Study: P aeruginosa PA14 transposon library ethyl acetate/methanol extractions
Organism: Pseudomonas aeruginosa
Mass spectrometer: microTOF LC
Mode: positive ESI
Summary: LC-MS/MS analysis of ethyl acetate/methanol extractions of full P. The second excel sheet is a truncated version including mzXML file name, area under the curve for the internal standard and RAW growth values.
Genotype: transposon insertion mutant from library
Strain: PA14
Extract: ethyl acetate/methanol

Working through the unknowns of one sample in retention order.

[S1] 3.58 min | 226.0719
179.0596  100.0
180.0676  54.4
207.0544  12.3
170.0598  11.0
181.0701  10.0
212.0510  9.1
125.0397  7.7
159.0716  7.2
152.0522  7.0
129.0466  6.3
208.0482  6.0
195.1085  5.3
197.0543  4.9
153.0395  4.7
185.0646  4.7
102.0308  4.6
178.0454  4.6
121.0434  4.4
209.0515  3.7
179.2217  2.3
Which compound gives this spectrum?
Likely phenazine-1-carboxylic acid, O=C(O)c1cccc2nc3ccccc3nc12 (C13H8N2O2, [M+H]+). What was isolated is the M+1 isotope of that ion. Estimated probability 0.76.

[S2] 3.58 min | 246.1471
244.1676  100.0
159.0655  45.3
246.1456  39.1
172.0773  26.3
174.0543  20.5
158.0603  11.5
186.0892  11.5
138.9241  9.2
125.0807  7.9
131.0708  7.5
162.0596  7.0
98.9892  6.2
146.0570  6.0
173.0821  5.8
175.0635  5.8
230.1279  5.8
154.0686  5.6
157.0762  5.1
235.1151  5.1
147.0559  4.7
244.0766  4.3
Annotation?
Ion C15H20NO2+, likely [M+H]+ of C15H19NO2; structure open. Some main peaks are unassigned, so the spectrum may be mixed.

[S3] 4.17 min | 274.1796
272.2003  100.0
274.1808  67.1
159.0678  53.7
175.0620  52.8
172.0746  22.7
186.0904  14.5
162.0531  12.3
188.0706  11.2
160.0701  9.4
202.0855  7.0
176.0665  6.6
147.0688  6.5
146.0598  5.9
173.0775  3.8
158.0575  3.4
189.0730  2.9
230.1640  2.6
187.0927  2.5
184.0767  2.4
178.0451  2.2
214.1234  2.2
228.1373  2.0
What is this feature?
Ion C17H24NO2+, likely [M+H]+ of C17H23NO2; structure open. Estimated probability 0.97.
Peak formulas, by exact mass: m/z 274.1808 precursor; m/z 202.0855 C12H12NO2+; m/z 188.0706 C11H10NO2+; m/z 186.0904 C12H12NO+; m/z 172.0746 C11H10NO+; m/z 162.0531 C9H8NO2+; m/z 146.0598 C9H8NO+
Ranked candidates for C17H23NO2 [M+H]+: 1-hydroxy-2-octylquinolin-4-one, CCCCCCCCc1cc(=O)c2ccccc2n1O (0.11); 3-hydroxy-2-octyl-1H-quinolin-4-one, CCCCCCCCc1nc2ccccc2c(O)c1O (in silico) (0.11); 2-heptyl-1-methoxy-4(1H)-quinolinone, CCCCCCCc1cc(=O)c2ccccc2n1OC (0.07); CCCCCCCc1[nH]c2ccccc2c(=O)c1OC (in silico) (0.03); not listed (0.68)

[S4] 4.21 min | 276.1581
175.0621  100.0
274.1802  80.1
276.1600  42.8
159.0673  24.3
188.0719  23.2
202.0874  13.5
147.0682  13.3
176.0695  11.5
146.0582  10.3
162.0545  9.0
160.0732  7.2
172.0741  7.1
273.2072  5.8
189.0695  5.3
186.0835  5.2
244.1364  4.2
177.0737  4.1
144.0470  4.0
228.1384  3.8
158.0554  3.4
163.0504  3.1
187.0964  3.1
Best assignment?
Ion C16H22NO3+, likely [M+H]+ of C16H21NO3; structure open. Estimated probability 0.87.
Peak formulas, by exact mass: m/z 276.1600 precursor; m/z 202.0874 C12H12NO2+; m/z 188.0719 C11H10NO2+; m/z 176.0695 C10H10NO2+; m/z 172.0741 C11H10NO+; m/z 162.0545 C9H8NO2+; m/z 146.0582 C9H8NO+
Ranked candidates: 2-heptyl-1,3-dihydroxyquinolin-4-one, CCCCCCCc1c(O)c(=O)c2ccccc2n1O as [M+H]+ (0.14); 1-hydroxy-2-(7-hydroxyheptyl)quinolin-1-ium-4-ol, OCCCCCCCc1cc(O)c2ccccc2[n+]1O as [M+H]+ (0.11); 3-hydroxy-2-(7-hydroxyheptyl)-1H-quinolin-4-one, OCCCCCCCc1nc2ccccc2c(O)c1O as [M+H]+ (in silico) (0.11); not listed (0.64)

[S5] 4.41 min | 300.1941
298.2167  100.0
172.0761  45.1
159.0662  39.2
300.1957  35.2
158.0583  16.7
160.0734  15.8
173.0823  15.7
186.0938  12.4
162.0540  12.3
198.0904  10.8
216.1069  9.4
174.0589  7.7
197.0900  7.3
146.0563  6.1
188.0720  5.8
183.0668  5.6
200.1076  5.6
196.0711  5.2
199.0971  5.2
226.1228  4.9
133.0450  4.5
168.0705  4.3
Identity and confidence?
Ion C19H26NO2+, likely [M+H]+ of C19H25NO2; structure open. Estimated probability 0.96.
Peak formulas, by exact mass: m/z 300.1957 precursor; m/z 226.1228 C15H16NO+; m/z 200.1076 C13H14NO+; m/z 198.0904 C13H12NO+; m/z 188.0720 C11H10NO2+; m/z 172.0761 C11H10NO+; m/z 162.0540 C9H8NO2+; m/z 158.0583 C10H8NO+
Ranked candidates for C19H25NO2 [M+H]+: 1-hydroxy-3-methyl-2-[(E)-non-2-enyl]quinolin-4-one, CCCCCCC=CCc1c(C)c(=O)c2ccccc2n1O (0.13); CCCCCCCCC=Cc1cc(=O)c2ccccc2n1O (in silico) (0.10); not listed (0.77)

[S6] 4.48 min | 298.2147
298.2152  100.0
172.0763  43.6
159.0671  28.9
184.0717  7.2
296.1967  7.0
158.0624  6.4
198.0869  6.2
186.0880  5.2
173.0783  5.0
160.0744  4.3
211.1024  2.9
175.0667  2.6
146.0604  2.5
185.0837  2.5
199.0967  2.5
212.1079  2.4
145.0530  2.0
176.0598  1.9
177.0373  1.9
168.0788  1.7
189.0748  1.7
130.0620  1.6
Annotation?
[M+H]+ of C20H27NO; a weak lead is CCCCCCCCC=CCc1cc(=O)c2ccccc2[nH]1 or something close to it. Estimated probability 0.50.
Peak formulas, by exact mass: m/z 298.2152 precursor; m/z 212.1079 C14H14NO+; m/z 172.0763 C11H10NO+; m/z 160.0744 C10H10NO+; m/z 146.0604 C9H8NO+
Ranked candidates for C20H27NO [M+H]+: CCCCCCCCC=CCc1cc(=O)c2ccccc2[nH]1 (0.50); 2-[(E)-dec-1-enyl]-1-methylquinolin-4-one, CCCCCCCCC=Cc1cc(=O)c2ccccc2n1C (0.06); 2-octyl-1-prop-1-enylquinolin-4-one, CC=Cn1c(CCCCCCCC)cc(=O)c2ccccc21 (0.04); not listed (0.40)

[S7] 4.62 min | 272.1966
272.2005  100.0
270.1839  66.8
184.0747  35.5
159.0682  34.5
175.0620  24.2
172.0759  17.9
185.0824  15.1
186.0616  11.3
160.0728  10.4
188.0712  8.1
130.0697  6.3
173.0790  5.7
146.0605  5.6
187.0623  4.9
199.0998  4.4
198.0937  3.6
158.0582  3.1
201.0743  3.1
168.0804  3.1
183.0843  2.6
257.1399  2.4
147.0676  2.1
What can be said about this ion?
Reads as magnesium adduct ion (MgC13H27N3Na+). This scan alone may not settle the call. Estimated probability 0.50.

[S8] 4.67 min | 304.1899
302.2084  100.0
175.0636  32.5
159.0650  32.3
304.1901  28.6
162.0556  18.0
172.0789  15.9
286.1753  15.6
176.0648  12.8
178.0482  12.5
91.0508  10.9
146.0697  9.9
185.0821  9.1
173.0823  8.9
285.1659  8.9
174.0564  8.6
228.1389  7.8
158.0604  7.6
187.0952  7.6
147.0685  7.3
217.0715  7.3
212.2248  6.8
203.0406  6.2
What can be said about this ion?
The ion is C18H26NO3+. Some main peaks are unassigned, so the spectrum may be mixed.

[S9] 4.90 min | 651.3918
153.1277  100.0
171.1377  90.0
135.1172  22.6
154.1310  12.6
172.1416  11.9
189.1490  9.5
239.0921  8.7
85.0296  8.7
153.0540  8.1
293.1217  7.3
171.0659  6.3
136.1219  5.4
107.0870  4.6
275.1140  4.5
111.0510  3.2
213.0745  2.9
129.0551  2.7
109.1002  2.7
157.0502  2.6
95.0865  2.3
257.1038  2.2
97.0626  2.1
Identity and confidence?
[M+H]+ of C32H58O13; a weak lead is Rha-Rha-C10-C10, CCCCCCCC(CC(=O)O)OC(=O)CC(CCCCCCC)OC1OC(C)C(O)C(O)C1OC1OC(C)C(O)C(O)C1O or something close to it. Estimated probability 0.62.
Peak formulas, by exact mass: m/z 293.1217 C12H21O8+; m/z 275.1140 C12H19O7+; m/z 239.0921 C12H15O5+; m/z 189.1490 C10H21O3+; m/z 171.1377 C10H19O2+; m/z 171.0659 C8H11O4+; m/z 153.1277 C10H17O+; m/z 153.0540 C8H9O3+; m/z 135.1172 C10H15+; m/z 107.0870 C8H11+; m/z 85.0296 C4H5O2+
Ranked candidates for C32H58O13 [M+H]+: Rha-Rha-C10-C10, CCCCCCCC(CC(=O)O)OC(=O)CC(CCCCCCC)OC1OC(C)C(O)C(O)C1OC1OC(C)C(O)C(O)C1O (0.62); CCCCCCCC(CC(=O)O)OC(=O)CC(CCCCCCC)OC1OC(C)C(O)C(OC2OC(C)C(O)C(O)C2O)C1O (0.12); not listed (0.26)

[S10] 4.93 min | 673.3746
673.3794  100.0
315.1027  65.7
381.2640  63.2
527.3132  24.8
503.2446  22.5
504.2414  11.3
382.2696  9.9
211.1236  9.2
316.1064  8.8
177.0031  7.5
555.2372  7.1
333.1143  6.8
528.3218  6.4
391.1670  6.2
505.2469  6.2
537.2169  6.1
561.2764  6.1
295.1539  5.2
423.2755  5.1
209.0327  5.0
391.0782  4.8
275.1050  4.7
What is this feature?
Ion formula probably C32H58NaO13+. This scan alone may not settle the call. Estimated probability 0.56.
Peak formulas, by exact mass: m/z 673.3794 precursor; m/z 527.3132 C26H48NaO9+; m/z 177.0031 C5H5O7+
Ranked candidates for C32H58O13 [M+Na]+: Rha-Rha-C10-C10, CCCCCCCC(CC(=O)O)OC(=O)CC(CCCCCCC)OC1OC(C)C(O)C(O)C1OC1OC(C)C(O)C(O)C1O (0.35); CCCCCCCC(CC(=O)O)OC(=O)CC(CCCCCCC)OC1OC(C)C(O)C(OC2OC(C)C(O)C(O)C2O)C1O (0.03); CCCCCCCC(CC(=O)O)OC(=O)CC(CCCCCCC)OC1(OC2OC(C)C(O)C(O)C2O)COC(C)C(O)C1O (0.03); not listed (0.59)

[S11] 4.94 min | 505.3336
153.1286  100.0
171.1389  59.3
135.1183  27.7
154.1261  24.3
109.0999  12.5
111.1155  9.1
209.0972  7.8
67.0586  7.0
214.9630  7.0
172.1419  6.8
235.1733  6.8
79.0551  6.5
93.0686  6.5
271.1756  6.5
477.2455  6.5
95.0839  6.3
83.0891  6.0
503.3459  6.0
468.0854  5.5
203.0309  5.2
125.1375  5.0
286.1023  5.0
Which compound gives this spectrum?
Likely Rha-C10-C10, CCCCCCCC(CC(=O)O)OC(=O)CC(CCCCCCC)OC1OC(C)C(O)C(O)C1O or a close isomer (C26H48O9, [M+H]+). Estimated probability 0.76.
Peak formulas, by exact mass: m/z 209.0972 C15H13O+; m/z 171.1389 C10H19O2+; m/z 153.1286 C10H17O+; m/z 135.1183 C10H15+; m/z 111.1155 C8H15+; m/z 109.0999 C8H13+; m/z 95.0839 C7H11+; m/z 93.0686 C7H9+; m/z 79.0551 C6H7+
Ranked candidates for C26H48O9 [M+H]+: Rha-C10-C10, CCCCCCCC(CC(=O)O)OC(=O)CC(CCCCCCC)OC1OC(C)C(O)C(O)C1O (0.76); not listed (0.24)

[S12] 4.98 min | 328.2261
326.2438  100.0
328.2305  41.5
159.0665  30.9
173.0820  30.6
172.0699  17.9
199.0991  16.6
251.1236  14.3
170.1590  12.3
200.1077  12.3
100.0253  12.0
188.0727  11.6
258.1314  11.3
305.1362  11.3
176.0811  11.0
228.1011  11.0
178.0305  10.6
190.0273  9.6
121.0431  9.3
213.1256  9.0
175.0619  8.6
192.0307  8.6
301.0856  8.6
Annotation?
Ion formula probably C21H30NO2+. This scan alone may not settle the call.

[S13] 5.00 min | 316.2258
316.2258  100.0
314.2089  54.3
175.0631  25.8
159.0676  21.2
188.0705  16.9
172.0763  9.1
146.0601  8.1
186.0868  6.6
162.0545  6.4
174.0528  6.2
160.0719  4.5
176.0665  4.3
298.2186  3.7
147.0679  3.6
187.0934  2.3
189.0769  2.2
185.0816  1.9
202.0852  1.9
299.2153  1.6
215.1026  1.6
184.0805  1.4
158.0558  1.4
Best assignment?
Ion C20H30NO2+, likely [M+H]+ of C20H29NO2; structure open. Estimated probability 0.98.
Peak formulas, by exact mass: m/z 316.2258 precursor; m/z 298.2186 C20H28NO+; m/z 188.0705 C11H10NO2+; m/z 174.0528 C10H8NO2+; m/z 172.0763 C11H10NO+; m/z 162.0545 C9H8NO2+; m/z 146.0601 C9H8NO+
Ranked candidates for C20H29NO2 [M+H]+: 1-hydroxy-2-undecylquinolin-4-one, CCCCCCCCCCCc1cc(=O)c2ccccc2n1O (0.50); 3-hydroxy-2-undecyl-1H-quinolin-4-one, CCCCCCCCCCCc1[nH]c2ccccc2c(=O)c1O (0.07); 2-decyl-1-hydroxy-3-methylquinolin-4-one, CCCCCCCCCCc1c(C)c(=O)c2ccccc2n1O (0.04); not listed (0.39)

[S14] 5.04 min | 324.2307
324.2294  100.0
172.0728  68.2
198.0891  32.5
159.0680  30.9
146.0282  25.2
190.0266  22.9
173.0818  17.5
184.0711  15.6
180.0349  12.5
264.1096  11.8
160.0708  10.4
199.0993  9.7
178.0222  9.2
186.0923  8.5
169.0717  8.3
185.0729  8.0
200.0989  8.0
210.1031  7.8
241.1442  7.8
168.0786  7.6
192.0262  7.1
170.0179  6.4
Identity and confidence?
Ion formula probably C22H30NO+. This scan alone may not settle the call.

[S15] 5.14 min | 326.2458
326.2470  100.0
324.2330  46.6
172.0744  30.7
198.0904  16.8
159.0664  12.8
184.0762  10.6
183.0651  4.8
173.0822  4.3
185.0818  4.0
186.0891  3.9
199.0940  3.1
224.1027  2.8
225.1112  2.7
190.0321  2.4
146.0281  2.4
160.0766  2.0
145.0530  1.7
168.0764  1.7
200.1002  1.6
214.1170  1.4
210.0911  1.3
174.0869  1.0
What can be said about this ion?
Ion C22H32NO+, likely [M+H]+ of C22H31NO; structure open. Estimated probability 0.98.
Peak formulas, by exact mass: m/z 326.2470 precursor; m/z 198.0904 C13H12NO+; m/z 184.0762 C12H10NO+; m/z 172.0744 C11H10NO+; m/z 160.0766 C10H10NO+
Ranked candidates for C22H31NO [M+H]+: 2-[(E)-tridec-4-enyl]-1H-quinolin-4-one, CCCCCCCCC=CCCCc1cc(=O)c2ccccc2[nH]1 (0.30); 3-[(E)-dodec-1-enyl]-2-methyl-1H-quinolin-4-one, CCCCCCCCCCC=Cc1c(C)[nH]c2ccccc2c1=O (0.08); not listed (0.62)

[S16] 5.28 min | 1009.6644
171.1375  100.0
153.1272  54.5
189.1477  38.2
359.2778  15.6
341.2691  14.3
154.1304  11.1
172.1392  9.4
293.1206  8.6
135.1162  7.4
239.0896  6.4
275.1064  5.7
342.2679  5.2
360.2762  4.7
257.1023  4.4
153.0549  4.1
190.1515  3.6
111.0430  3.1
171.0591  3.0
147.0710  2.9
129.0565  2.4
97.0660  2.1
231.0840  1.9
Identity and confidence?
Ion formula probably C52H97O18+. Estimated probability 0.71.
Peak formulas, by exact mass: m/z 359.2778 C20H39O5+; m/z 341.2691 C20H37O4+; m/z 275.1064 C19H15O2+; m/z 257.1023 C12H17O6+; m/z 239.0896 C12H15O5+; m/z 189.1477 C10H21O3+; m/z 171.1375 C10H19O2+; m/z 153.1272 C10H17O+; m/z 153.0549 C8H9O3+; m/z 135.1162 C10H15+
Ranked candidates for C26H48O9 [2M+H]+: Rha-C10-C10, CCCCCCCC(CC(=O)O)OC(=O)CC(CCCCCCC)OC1OC(C)C(O)C(O)C1O (0.30); not listed (0.70)

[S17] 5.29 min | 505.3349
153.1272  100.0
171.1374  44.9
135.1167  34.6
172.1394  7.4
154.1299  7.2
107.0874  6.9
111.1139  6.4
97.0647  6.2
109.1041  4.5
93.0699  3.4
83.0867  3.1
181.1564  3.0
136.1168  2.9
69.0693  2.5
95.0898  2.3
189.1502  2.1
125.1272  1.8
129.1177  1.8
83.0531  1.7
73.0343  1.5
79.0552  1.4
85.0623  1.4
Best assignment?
Likely Rha-C10-C10, CCCCCCCC(CC(=O)O)OC(=O)CC(CCCCCCC)OC1OC(C)C(O)C(O)C1O or a close isomer (C26H48O9, [M+H]+). Estimated probability 0.78.
Peak formulas, by exact mass: m/z 171.1374 C10H19O2+; m/z 153.1272 C10H17O+; m/z 135.1167 C10H15+; m/z 107.0874 C8H11+; m/z 97.0647 C6H9O+
Ranked candidates for C26H48O9 [M+H]+: Rha-C10-C10, CCCCCCCC(CC(=O)O)OC(=O)CC(CCCCCCC)OC1OC(C)C(O)C(O)C1O (0.78); not listed (0.22)

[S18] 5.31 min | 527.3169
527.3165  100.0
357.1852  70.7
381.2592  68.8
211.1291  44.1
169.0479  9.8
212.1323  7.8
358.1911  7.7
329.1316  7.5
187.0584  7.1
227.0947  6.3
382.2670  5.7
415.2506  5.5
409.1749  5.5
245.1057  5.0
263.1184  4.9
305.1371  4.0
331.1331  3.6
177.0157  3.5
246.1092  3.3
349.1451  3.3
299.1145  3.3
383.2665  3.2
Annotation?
Likely Rha-C10-C10, CCCCCCCC(CC(=O)O)OC(=O)CC(CCCCCCC)OC1OC(C)C(O)C(O)C1O or a close isomer (C26H48O9, [M+Na]+). Likely class: Fatty Acyls. Estimated probability 0.78.
Peak formulas, by exact mass: m/z 527.3165 precursor; m/z 381.2592 C20H38NaO5+; m/z 357.1852 C16H30NaO7+; m/z 331.1331 C13H24NaO8+; m/z 211.1291 C10H20NaO3+
Ranked candidates for C26H48O9 [M+Na]+: Rha-C10-C10, CCCCCCCC(CC(=O)O)OC(=O)CC(CCCCCCC)OC1OC(C)C(O)C(O)C1O (0.78); not listed (0.22)

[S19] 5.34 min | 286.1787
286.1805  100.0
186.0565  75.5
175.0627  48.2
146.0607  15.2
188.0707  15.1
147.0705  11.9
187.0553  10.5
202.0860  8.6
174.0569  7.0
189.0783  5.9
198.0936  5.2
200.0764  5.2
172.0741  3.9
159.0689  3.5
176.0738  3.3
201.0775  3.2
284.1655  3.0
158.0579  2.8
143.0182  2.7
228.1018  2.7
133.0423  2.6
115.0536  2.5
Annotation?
Reads as calcium adduct ion (CaC15H29NNa+). Estimated probability 0.79.

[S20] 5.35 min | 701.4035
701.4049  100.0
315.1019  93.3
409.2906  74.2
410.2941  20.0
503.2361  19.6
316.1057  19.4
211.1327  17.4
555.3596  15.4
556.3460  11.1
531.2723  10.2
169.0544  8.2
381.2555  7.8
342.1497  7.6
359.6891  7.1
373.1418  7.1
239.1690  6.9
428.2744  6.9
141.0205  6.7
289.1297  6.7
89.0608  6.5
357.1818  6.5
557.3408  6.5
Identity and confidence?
Ion formula probably C34H62NaO13+. This scan alone may not settle the call. Estimated probability 0.70.
Peak formulas, by exact mass: m/z 701.4049 precursor; m/z 531.2723 C24H44NaO11+; m/z 289.1297 C13H21O7+; m/z 89.0608 C4H9O2+

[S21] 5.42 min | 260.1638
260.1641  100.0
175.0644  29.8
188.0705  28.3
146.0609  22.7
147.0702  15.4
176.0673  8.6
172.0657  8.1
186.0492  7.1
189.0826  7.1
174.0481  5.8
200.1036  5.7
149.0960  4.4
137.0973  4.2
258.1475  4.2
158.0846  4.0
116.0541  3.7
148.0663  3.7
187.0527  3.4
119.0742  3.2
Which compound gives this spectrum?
Likely 2-heptyl-3-hydroxy-4(1H)-Quinolone, CCCCCCCc1nc2ccccc2c(O)c1O (C16H21NO2, [M+H]+). Likely class: Quinolines and derivatives. Estimated probability 0.79.
Peak formulas, by exact mass: m/z 260.1641 precursor; m/z 188.0705 C11H10NO2+ (piece *CCc1nc2ccccc2c(O)c1O); m/z 149.0960 C10H13O+; m/z 146.0609 C9H8NO+; m/z 137.0973 C9H13O+
Ranked candidates for C16H21NO2 [M+H]+: 2-heptyl-3-hydroxy-4(1H)-Quinolone, CCCCCCCc1nc2ccccc2c(O)c1O (0.79); not listed (0.21)

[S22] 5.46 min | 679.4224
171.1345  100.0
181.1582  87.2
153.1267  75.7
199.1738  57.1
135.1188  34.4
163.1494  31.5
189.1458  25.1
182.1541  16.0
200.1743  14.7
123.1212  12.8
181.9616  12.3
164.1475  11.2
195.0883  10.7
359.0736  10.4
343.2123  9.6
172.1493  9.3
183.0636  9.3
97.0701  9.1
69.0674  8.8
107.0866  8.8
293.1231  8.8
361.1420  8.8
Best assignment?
Ion formula probably C34H63O13+. This scan alone may not settle the call. Some main peaks are unassigned, so the spectrum may be mixed.
